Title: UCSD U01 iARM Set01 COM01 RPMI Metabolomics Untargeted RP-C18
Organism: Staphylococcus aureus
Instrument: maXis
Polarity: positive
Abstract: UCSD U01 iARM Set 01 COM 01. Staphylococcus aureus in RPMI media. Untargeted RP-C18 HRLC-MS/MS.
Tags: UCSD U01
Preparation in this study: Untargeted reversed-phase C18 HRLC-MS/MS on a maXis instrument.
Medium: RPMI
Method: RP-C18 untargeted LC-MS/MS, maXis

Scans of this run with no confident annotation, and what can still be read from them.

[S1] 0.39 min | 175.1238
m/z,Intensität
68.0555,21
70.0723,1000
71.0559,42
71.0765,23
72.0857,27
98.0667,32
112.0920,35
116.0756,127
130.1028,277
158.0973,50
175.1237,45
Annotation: Precursor loses CH3NO to 130.1028. No formula scored well. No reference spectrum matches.

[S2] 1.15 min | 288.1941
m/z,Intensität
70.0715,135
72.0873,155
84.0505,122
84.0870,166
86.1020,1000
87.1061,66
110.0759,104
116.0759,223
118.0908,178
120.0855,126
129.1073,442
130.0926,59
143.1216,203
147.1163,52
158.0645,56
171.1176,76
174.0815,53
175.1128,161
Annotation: Ion formula probably C13H26N3O4+. The call may need more than this one scan. Some main peaks are unassigned, so the spectrum may be mixed.

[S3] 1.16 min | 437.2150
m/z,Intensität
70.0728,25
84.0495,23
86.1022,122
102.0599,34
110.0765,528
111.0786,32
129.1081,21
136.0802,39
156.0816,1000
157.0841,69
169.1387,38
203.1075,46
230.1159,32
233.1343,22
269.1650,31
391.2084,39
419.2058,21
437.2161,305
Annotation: Candidate ion formulas, none certain: C25H27F2N4O+, score 0.09. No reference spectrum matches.

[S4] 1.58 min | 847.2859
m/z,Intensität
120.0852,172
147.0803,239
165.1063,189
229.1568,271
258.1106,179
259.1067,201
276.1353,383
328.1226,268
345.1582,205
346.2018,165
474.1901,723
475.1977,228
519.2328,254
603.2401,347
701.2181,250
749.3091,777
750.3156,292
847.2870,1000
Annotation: Precursor loses H3PO4 to 749.3091. C32H48N8O17P+; most likely C32H47N8O17P as [M+H]+. No structure assigned.
Chance of each structure for C32H47N8O17P [M+H]+: NC(=O)CCC(NC(=O)C(CCC(=O)O)NC(=O)C(CCC(=O)O)NC(=O)C(COP(=O)(O)O)NC(=O)C(CCC(N)=O)NC(=O)C(N)Cc1ccccc1)C(=O)O (in silico), p=13%; other, p=87%

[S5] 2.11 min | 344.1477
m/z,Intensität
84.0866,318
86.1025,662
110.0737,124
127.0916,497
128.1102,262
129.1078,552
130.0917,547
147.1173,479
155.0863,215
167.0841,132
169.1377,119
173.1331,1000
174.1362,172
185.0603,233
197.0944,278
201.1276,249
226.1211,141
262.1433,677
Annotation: No formula scored well. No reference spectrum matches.

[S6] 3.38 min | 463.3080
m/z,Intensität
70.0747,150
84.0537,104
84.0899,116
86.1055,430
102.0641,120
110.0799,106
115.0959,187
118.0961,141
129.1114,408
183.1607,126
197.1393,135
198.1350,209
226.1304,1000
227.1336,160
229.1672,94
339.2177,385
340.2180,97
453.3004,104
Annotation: No formula scored well. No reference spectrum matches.
